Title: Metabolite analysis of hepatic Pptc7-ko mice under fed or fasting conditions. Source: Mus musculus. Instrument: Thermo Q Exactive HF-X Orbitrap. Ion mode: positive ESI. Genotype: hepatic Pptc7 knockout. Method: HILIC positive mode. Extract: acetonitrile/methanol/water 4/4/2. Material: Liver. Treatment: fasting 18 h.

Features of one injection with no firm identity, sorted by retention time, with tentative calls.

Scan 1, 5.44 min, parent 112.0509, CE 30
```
56.0502, 130 "C3H6N+ (loss of CN2O)"
67.0298, 51
69.0454, 845 "C3H5N2+ (loss of HNCO)"
83.0610, 80
84.0688, 106
94.0405, 284 "C4H4N3+ (loss of H2O)"
95.0245, 1937 "C4H3N2O+ (loss of NH3)"
112.0509, 9999 "C4H6N3O+ precursor"
```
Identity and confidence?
[M+H]+ of C4H5N3O, probably Cytosine, N=c1ccnc(O)[nH]1. Confidence 0.89.
Ranked candidates for C4H5N3O [M+H]+: Cytosine, N=c1ccnc(O)[nH]1 (0.89); not listed (0.11)

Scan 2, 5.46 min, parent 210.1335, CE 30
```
57.0342, 219
70.0658, 346
88.0763, 1795 "C4H10NO+ (loss of C4H10O4)"
106.0868, 9999 "C4H12NO2+ (loss of C4H8O3)"
118.0866, 2058 "C5H12NO2+ (loss of C3H8O3)"
168.0768, 227
192.1231, 749 "C8H18NO4+ (loss of H2O)"
210.1338, 6381 "C8H20NO5+ precursor"
```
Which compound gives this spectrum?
[M+H]+ of C8H19NO5; best candidate, uncertain: bis-tris, OCCN(CCO)C(CO)(CO)CO. Class: Organonitrogen compounds. Confidence 0.66.
Ranked candidates for C8H19NO5 [M+H]+: bis-tris, OCCN(CCO)C(CO)(CO)CO (0.66); not listed (0.34)

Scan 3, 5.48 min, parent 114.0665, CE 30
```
72.0452, 215 "C3H6NO+ (loss of CH2N2)"
72.0814, 117
79.0549, 248
86.0719, 1424 "C3H8N3+ (loss of CO)"
96.0813, 204
104.0824, 156
114.0666, 9999 "C4H8N3O+ precursor"
```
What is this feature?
Tentatively Creatinine, CN1CC(=O)NC1=N or a related isomer (C4H7N3O, [M+H]+). Class: Carboxylic acids and derivatives. Confidence 0.54.
Ranked candidates: Creatinine, CN1CC(=O)NC1=N as [M+H]+ (0.27); Creatine, CN(CC(=O)O)C(=N)N as [M+H-H2O]+ (0.07); not listed (0.66)

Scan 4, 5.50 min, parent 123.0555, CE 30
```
78.0344, 122 "C5H4N+ (loss of CH3NO)"
80.0501, 2290 "C5H6N+ (loss of HNCO)"
95.0610, 51
96.0449, 791 "C5H6NO+ (loss of HCN)"
106.0292, 196 "C6H4NO+ (loss of NH3)"
123.0556, 9999 "C6H7N2O+ precursor"
```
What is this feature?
[M+H]+ of C6H6N2O; probably Nicotinamide, NC(=O)c1cccnc1 or a near isomer. Class: Pyridines and derivatives. Confidence 0.72.
Ranked candidates for C6H6N2O [M+H]+: Nicotinamide, NC(=O)c1cccnc1 (0.45); not listed (0.55)

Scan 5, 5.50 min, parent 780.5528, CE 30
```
81.0705, 246
86.0971, 1672 "C5H12N+"
95.0861, 255
125.0001, 285
146.9819, 3776 "C2H5NaO4P+"
184.0735, 9999
188.0084, 217
575.5039, 665
597.4858, 802
```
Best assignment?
Ion formula probably C42H80NNaO8P+. Another ion of the same compound would help confirm this. Confidence 0.84.

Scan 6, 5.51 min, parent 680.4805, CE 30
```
439.2037, 1824 "C26H32O4P+"
495.2664, 9999 "C30H40O4P+ (loss of C12H27N)"
551.3291, 4135 "C34H48O4P+ (loss of C8H19N)"
607.3917, 712 "C38H56O4P+ (loss of C4H11N)"
```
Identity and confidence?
Tentatively Tris(2,4-di-tert-butylphenyl)phosphate, CC(C)(C)c1ccc(OP(=O)(Oc2ccc(C(C)(C)C)cc2C(C)(C)C)Oc2ccc(C(C)(C)C)cc2C(C)(C)C)c(C(C)(C)C)c1 or a related isomer (C42H63O4P, [M+NH4]+). Class: Organic phosphoric acids and derivatives. Confidence 0.63.
Ranked candidates for C42H63O4P [M+NH4]+: Tris(2,4-di-tert-butylphenyl)phosphate, CC(C)(C)c1ccc(OP(=O)(Oc2ccc(C(C)(C)C)cc2C(C)(C)C)Oc2ccc(C(C)(C)C)cc2C(C)(C)C)c(C(C)(C)C)c1 (0.31); not listed (0.69)

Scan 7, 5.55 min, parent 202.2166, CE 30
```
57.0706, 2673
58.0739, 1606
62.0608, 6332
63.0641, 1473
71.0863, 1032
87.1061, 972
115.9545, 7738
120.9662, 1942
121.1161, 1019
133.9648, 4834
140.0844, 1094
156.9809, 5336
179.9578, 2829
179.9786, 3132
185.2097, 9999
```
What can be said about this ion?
Ion C12H28NO+, likely [M+H]+ of C12H27NO; structure open. Much of the strong signal is not assigned to this ion.

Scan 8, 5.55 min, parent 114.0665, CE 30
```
66.0909, 105
67.0508, 89
69.0705, 107
72.0451, 189 "C3H6NO+ (loss of CH2N2)"
72.0814, 138
79.0549, 231
86.0719, 1420 "C3H8N3+ (loss of CO)"
96.0813, 183
104.0824, 176
114.0666, 9999 "C4H8N3O+ precursor"
```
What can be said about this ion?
Tentatively Creatinine, CN1CC(=O)NC1=N or a related isomer (C4H7N3O, [M+H]+). Class: Carboxylic acids and derivatives. Confidence 0.53.
Ranked candidates: Creatinine, CN1CC(=O)NC1=N as [M+H]+ (0.27); Creatine, CN(CC(=O)O)C(=N)N as [M+H-H2O]+ (0.07); not listed (0.66)

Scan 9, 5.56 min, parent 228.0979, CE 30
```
55.0548, 226
57.0706, 252
58.0659, 200
69.0707, 203
81.0705, 304
83.0861, 236
95.0862, 767 "C7H11+ (loss of C2H3N3O4)"
97.1015, 348
104.9926, 366
109.1014, 686 "C8H13+ (loss of CHN3O4)"
112.0509, 9999 "C4H6N3O+ (*n1ccc(=N)nc1O)"
123.1170, 249
147.1169, 343
175.1481, 428
182.0818, 219
210.0765, 497
210.1487, 266
```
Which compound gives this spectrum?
[M+H]+ of C9H13N3O4, probably Deoxycytidine, N=c1ccn(C2CC(O)C(CO)O2)c(O)n1. Class: Pyrimidine nucleosides. Confidence 0.79. The spectrum may be mixed.
Ranked candidates for C9H13N3O4 [M+H]+: Deoxycytidine, N=c1ccn(C2CC(O)C(CO)O2)c(O)n1 (0.79); not listed (0.21)

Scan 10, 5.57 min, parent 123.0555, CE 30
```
78.0345, 116 "C5H4N+ (loss of CH3NO)"
80.0502, 2142 "C5H6N+ (loss of HNCO)"
95.0610, 62
96.0449, 712 "C5H6NO+ (loss of HCN)"
105.0452, 52
106.0292, 190 "C6H4NO+ (loss of NH3)"
123.0556, 9999 "C6H7N2O+ precursor"
```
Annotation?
[M+H]+ of C6H6N2O; probably Nicotinamide, NC(=O)c1cccnc1 or a near isomer. Class: Pyridines and derivatives. Confidence 0.73.
Ranked candidates for C6H6N2O [M+H]+: Nicotinamide, NC(=O)c1cccnc1 (0.45); not listed (0.55)

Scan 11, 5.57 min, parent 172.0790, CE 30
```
69.0706, 75 "C5H9+ (loss of C3H5NOS)"
72.0814, 52 "C4H10N+ (loss of C4H4OS)"
112.0761, 581 "C6H10NO+ (loss of C2H4S)"
172.0793, 9999 "C8H14NOS+ precursor"
```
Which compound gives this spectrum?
Ion C8H14NOS+, likely [M+H]+ of C8H13NOS; structure open. Confidence 0.85.

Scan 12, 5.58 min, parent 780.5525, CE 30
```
81.0705, 228
86.0970, 1673 "C5H12N+"
95.0861, 249
125.0001, 259
146.9819, 3654 "C2H5NaO4P+"
184.0735, 9999
575.5032, 674 "C35H68NaO4+"
597.4852, 959
```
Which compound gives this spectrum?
Ion formula probably C42H80NNaO8P+. Class: Glycerophospholipids. Another ion of the same compound would help confirm this. Confidence 0.89.

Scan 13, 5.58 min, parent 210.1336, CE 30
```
70.0659, 395
88.0764, 1728 "C4H10NO+ (loss of C4H10O4)"
106.0868, 9999 "C4H12NO2+ (loss of C4H8O3)"
118.0867, 2086 "C5H12NO2+ (loss of C3H8O3)"
192.1232, 768 "C8H18NO4+ (loss of H2O)"
210.1339, 6479 "C8H20NO5+ precursor"
```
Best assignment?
[M+H]+ of C8H19NO5; best candidate, uncertain: bis-tris, OCCN(CCO)C(CO)(CO)CO. Confidence 0.66.
Ranked candidates for C8H19NO5 [M+H]+: bis-tris, OCCN(CCO)C(CO)(CO)CO (0.66); not listed (0.34)

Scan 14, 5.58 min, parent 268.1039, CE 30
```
136.0620, 9999 "C5H6N5+ (loss of C5H8O4)"
268.1048, 250 "C10H14N5O4+ precursor"
```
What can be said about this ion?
Tentatively Adenosine, Nc1ncnc2c1ncn2C1OC(CO)C(O)C1O or a related isomer (C10H13N5O4, [M+H]+). Class: Purine nucleosides. Confidence 0.64.
Ranked candidates for C10H13N5O4 [M+H]+: Adenosine, Nc1ncnc2c1ncn2C1OC(CO)C(O)C1O (0.38); not listed (0.62)

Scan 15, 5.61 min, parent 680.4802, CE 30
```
184.0734, 234
439.2036, 1795 "C26H32O4P+"
495.2662, 9999 "C30H40O4P+ (loss of C12H27N)"
551.3286, 3684
607.3922, 723 "C38H56O4P+ (loss of C4H11N)"
```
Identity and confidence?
Tentatively Tris(2,4-di-tert-butylphenyl)phosphate, CC(C)(C)c1ccc(OP(=O)(Oc2ccc(C(C)(C)C)cc2C(C)(C)C)Oc2ccc(C(C)(C)C)cc2C(C)(C)C)c(C(C)(C)C)c1 or a related isomer (C42H63O4P, [M+NH4]+). Class: Organic phosphoric acids and derivatives. Confidence 0.63.
Ranked candidates for C42H63O4P [M+NH4]+: Tris(2,4-di-tert-butylphenyl)phosphate, CC(C)(C)c1ccc(OP(=O)(Oc2ccc(C(C)(C)C)cc2C(C)(C)C)Oc2ccc(C(C)(C)C)cc2C(C)(C)C)c(C(C)(C)C)c1 (0.31); not listed (0.69)

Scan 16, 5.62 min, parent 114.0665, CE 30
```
69.0706, 176
72.0450, 245 "C3H6NO+ (loss of CH2N2)"
72.0813, 115
79.0550, 246
86.0719, 1568 "C3H8N3+ (loss of CO)"
96.0812, 290
104.0823, 115
114.0666, 9999 "C4H8N3O+ precursor"
```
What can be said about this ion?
Tentatively Creatinine, CN1CC(=O)NC1=N or a related isomer (C4H7N3O, [M+H]+). Class: Carboxylic acids and derivatives. Confidence 0.54.
Ranked candidates: Creatinine, CN1CC(=O)NC1=N as [M+H]+ (0.27); Creatine, CN(CC(=O)O)C(=N)N as [M+H-H2O]+ (0.07); not listed (0.66)

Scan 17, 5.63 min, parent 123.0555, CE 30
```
78.0344, 82
80.0501, 2096 "C5H6N+ (loss of HNCO)"
96.0449, 624 "C5H6NO+ (loss of HCN)"
106.0291, 226 "C6H4NO+ (loss of NH3)"
119.0605, 63
123.0556, 9999 "C6H7N2O+ precursor"
```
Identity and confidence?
[M+H]+ of C6H6N2O; probably Nicotinamide, NC(=O)c1cccnc1 or a near isomer. Class: Pyridines and derivatives. Confidence 0.76.
Ranked candidates for C6H6N2O [M+H]+: Nicotinamide, NC(=O)c1cccnc1 (0.46); not listed (0.54)

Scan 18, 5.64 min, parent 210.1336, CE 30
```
70.0658, 345
88.0763, 1577 "C4H10NO+ (loss of C4H10O4)"
106.0868, 9999 "C4H12NO2+ (loss of C4H8O3)"
118.0866, 2101 "C5H12NO2+ (loss of C3H8O3)"
168.0768, 263
192.1231, 721 "C8H18NO4+ (loss of H2O)"
210.1337, 6630 "C8H20NO5+ precursor"
```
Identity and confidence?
[M+H]+ of C8H19NO5; best candidate, uncertain: bis-tris, OCCN(CCO)C(CO)(CO)CO. Class: Organonitrogen compounds. Confidence 0.66.
Ranked candidates for C8H19NO5 [M+H]+: bis-tris, OCCN(CCO)C(CO)(CO)CO (0.66); not listed (0.34)

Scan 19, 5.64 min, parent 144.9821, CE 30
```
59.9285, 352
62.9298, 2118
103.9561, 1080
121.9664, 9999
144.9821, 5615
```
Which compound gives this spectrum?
Likely inorganic or metal-containing ion. Confidence 0.80.
